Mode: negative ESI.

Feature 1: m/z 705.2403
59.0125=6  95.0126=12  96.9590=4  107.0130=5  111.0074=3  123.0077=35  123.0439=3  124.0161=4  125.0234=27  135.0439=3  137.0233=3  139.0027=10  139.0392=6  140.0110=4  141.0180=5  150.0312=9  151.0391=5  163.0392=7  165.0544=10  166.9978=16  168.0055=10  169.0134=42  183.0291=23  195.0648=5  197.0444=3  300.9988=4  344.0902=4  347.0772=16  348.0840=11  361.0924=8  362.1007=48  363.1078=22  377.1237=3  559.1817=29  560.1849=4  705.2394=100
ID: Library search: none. No formula scored well. Mass differences fit C6H10O4 to 559.1817. By mass alone: 150.0312 C6H4N3O2-. Energy setting: 27.5.

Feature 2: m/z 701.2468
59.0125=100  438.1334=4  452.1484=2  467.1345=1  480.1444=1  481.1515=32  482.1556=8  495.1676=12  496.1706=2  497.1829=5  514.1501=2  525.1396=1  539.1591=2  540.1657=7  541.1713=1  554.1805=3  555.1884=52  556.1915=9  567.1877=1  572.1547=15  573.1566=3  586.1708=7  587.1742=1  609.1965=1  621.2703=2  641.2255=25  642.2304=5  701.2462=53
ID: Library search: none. Ranked ion formulas (unconfirmed): C34H39F2N4O8S-, score 0.81. The first would be C34H40F2N4O8S as [M-H]-. Mass differences fit C2H4O2 to 641.2255, C6H10O4 to 555.1884. Energy setting: 27.5.

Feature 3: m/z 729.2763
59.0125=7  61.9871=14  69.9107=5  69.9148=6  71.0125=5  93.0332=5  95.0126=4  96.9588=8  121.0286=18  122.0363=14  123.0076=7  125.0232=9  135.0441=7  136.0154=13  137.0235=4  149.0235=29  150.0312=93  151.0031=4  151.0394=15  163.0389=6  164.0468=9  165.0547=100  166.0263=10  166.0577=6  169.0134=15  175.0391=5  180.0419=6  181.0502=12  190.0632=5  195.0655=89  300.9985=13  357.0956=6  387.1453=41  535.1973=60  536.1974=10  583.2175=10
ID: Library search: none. No formula scored well. By mass alone: 150.0312 C6H4N3O2-, 122.0363 C5H4N3O-. Energy setting: 27.5.

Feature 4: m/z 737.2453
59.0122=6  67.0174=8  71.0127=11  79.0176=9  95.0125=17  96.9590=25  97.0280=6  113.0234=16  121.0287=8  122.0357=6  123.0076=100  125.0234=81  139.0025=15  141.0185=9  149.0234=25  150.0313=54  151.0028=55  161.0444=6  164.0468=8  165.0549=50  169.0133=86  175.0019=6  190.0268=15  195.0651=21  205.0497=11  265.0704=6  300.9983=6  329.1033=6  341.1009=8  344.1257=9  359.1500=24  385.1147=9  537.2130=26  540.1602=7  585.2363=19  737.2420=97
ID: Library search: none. No formula scored well. By mass alone: 150.0313 C6H4N3O2-, 122.0357 C5H4N3O-. Energy setting: 27.5.

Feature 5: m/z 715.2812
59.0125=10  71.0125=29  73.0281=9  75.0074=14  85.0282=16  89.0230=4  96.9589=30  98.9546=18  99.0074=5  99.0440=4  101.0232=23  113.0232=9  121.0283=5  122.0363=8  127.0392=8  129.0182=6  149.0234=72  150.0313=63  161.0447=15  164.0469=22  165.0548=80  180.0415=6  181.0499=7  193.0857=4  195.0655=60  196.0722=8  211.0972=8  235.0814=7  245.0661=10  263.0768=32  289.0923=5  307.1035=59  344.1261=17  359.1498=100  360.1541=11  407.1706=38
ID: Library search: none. No formula scored well. By mass alone: 150.0313 C6H4N3O2-, 122.0363 C5H4N3O-. Energy setting: 27.5.

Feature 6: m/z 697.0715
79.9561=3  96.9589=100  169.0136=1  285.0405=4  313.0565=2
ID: Likely inorganic or metal-containing ion. (p = 0.80). Energy setting: 27.5.

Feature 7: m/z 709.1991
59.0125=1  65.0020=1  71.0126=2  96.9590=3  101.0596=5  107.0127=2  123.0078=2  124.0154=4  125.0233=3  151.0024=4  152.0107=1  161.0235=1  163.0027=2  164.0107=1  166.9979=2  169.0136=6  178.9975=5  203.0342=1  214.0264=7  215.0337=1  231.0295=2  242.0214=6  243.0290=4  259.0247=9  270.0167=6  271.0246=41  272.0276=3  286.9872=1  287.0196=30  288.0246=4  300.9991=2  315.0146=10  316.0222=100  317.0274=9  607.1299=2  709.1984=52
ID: Likely formula C32H38O18 ([M-H]-, ion C32H37O18-). (p = 0.78). Energy setting: 27.5.
Peak formulas, by exact mass: 169.0136 C7H5O5- | 243.0290 C13H7O5- | 259.0247 C13H7O6- | 316.0222 C15H8O8-• | 709.1984 C32H37O18- precursor

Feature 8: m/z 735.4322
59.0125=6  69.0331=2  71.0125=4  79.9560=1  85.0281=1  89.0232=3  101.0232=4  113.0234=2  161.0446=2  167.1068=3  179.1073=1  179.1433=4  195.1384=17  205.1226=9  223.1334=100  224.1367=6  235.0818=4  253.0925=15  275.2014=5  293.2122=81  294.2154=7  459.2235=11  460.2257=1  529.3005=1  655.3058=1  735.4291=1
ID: Best ion formula, uncertain: C40H63O12-. (p = 0.51). Energy setting: 27.5.
Peak formulas, by exact mass: 195.1384 C12H19O2- | 205.1226 C13H17O2- | 223.1334 C13H19O3- | 235.0818 C9H15O7- | 253.0925 C9H17O8- | 275.2014 C18H27O2- | 293.2122 C18H29O3- | 459.2235 C22H35O10- | 735.4291 C40H63O12- precursor

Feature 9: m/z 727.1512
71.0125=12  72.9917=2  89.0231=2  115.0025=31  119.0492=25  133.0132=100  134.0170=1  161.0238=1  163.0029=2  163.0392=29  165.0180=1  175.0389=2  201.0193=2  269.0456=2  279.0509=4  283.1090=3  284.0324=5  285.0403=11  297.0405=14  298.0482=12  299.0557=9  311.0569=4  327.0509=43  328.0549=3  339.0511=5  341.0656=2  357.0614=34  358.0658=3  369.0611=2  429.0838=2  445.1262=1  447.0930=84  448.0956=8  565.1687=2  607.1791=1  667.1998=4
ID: Likely formula C34H32O18 ([M-H]-, ion C34H31O18-). (p = 0.95). Energy setting: 27.5.
Peak formulas, by exact mass: 163.0392 C9H7O3- | 279.0509 C13H11O7- | 285.0403 C15H9O6- | 297.0405 C16H9O6- | 298.0482 C16H10O6-• | 299.0557 C16H11O6- | 327.0509 C17H11O7- | 339.0511 C18H11O7- | 357.0614 C18H13O8- | 447.0930 C21H19O11-

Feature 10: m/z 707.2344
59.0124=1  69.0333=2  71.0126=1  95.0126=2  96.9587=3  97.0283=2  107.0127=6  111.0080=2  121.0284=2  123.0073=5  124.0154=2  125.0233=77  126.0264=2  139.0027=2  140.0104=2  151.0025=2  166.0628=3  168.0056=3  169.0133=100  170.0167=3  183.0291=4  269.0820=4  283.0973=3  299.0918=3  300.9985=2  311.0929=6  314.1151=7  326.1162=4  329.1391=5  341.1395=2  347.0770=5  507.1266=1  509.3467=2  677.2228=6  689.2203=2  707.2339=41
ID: Best ion formula, uncertain: C37H39O14-. (p = 0.89). Energy setting: 27.5.
Peak formulas, by exact mass: 169.0133 C7H5O5- | 269.0820 C16H13O4- | 311.0929 C18H15O5- | 329.1391 C19H21O5- | 347.0770 C17H15O8- | 677.2228 C36H37O13- (loss of CH2O) | 707.2339 C37H39O14- precursor

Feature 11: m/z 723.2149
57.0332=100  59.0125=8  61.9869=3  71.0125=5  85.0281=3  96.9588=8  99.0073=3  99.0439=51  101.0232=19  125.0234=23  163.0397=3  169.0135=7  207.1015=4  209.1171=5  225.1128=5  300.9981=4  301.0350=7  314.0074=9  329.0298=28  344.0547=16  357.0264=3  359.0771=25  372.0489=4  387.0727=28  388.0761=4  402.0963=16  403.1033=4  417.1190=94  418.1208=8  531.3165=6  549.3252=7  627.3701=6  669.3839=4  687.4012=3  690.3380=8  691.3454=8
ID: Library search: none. Ranked ion formulas (unconfirmed): C34H35N4O14-, score 0.10. Energy setting: 27.5.

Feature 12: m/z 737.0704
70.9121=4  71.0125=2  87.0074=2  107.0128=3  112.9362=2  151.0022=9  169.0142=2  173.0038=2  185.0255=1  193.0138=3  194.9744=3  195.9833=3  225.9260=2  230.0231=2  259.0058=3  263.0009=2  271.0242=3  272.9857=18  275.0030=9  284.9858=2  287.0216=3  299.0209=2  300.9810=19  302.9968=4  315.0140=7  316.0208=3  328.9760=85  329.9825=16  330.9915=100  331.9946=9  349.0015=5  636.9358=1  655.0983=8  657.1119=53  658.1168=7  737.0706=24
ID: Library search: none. No formula scored well. Energy setting: 27.5.

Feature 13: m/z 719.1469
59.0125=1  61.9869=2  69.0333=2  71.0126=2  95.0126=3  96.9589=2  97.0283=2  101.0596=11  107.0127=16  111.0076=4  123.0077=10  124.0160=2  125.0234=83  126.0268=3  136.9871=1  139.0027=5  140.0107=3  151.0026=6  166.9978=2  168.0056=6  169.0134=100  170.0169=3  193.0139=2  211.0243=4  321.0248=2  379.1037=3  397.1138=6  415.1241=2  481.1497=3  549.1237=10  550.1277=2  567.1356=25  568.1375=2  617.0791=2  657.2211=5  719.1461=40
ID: Likely formula C32H32O19 ([M-H]-, ion C32H31O19-). (p = 0.80). Energy setting: 27.5.
Peak formulas, by exact mass: 169.0134 C7H5O5- | 397.1138 C18H21O10- | 549.1237 C25H25O14- | 567.1356 C25H27O15- | 719.1461 C32H31O19- precursor

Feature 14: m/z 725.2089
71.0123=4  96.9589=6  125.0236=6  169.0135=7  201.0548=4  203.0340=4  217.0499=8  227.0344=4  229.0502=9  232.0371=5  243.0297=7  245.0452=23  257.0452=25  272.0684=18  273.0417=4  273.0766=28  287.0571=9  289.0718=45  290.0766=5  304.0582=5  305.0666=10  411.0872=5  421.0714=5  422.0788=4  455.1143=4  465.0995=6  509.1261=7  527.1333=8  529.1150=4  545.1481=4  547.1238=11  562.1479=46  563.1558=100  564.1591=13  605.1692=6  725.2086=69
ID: Best ion formula, uncertain: C36H37O16-. (p = 0.63). Energy setting: 27.5.
Peak formulas, by exact mass: 125.0236 C6H5O3- | 169.0135 C7H5O5- | 217.0499 C12H9O4- | 229.0502 C13H9O4- | 243.0297 C13H7O5- | 245.0452 C13H9O5- | 257.0452 C14H9O5- | 272.0684 C15H12O5-• | 273.0766 C15H13O5- | 287.0571 C15H11O6- | 289.0718 C15H13O6- | 305.0666 C15H13O7- | 411.0872 C25H15O6- | 527.1333 C30H23O9- | 547.1238 C29H23O11- | 562.1479 C30H26O11-• | 563.1558 C30H27O11- | 725.2086 C36H37O16- precursor

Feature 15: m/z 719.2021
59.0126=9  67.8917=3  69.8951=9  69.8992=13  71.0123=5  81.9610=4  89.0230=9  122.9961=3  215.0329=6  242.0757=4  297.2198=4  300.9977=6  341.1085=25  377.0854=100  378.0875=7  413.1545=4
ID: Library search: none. Ranked ion formulas (unconfirmed): C24H40N4O19P-, score 0.53. The first would be C24H41N4O19P as [M-H]-. Assuming C24H40N4O19P-: assigned ions: 300.9977 C8H6N4O7P-, 215.0329 C5H12O7P-. Energy setting: 27.5.

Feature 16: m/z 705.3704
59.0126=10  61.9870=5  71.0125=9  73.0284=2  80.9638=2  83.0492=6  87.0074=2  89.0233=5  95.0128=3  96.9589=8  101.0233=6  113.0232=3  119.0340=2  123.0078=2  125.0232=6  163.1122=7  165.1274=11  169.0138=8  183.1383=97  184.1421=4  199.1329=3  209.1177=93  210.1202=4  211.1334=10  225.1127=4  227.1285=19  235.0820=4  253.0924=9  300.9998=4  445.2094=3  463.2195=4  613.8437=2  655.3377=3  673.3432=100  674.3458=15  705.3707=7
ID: Likely formula C34H58O15 ([M-H]-, ion C34H57O15-). (p = 0.80). Energy setting: 27.5.
Peak formulas, by exact mass: 163.1122 C11H15O- | 169.0138 C7H5O5- | 183.1383 C11H19O2- | 209.1177 C12H17O3- | 211.1334 C12H19O3- | 225.1127 C12H17O4- | 227.1285 C12H19O4- | 253.0924 C9H17O8- | 673.3432 C33H53O14- (loss of CH4O) | 705.3707 C34H57O15- precursor
